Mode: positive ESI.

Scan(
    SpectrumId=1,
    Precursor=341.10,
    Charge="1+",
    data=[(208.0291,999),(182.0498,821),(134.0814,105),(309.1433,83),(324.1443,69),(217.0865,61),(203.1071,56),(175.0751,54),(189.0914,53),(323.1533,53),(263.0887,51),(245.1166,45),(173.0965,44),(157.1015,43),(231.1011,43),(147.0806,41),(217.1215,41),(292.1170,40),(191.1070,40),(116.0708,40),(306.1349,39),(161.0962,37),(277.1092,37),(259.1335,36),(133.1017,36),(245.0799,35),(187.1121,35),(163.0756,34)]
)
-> Likely calcium adduct ion: CaC11H22N2O6Na+. (p = 0.50). Observed at 272 s.

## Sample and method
Source given for the study: environmental samples
MS platform: Q Exactive
This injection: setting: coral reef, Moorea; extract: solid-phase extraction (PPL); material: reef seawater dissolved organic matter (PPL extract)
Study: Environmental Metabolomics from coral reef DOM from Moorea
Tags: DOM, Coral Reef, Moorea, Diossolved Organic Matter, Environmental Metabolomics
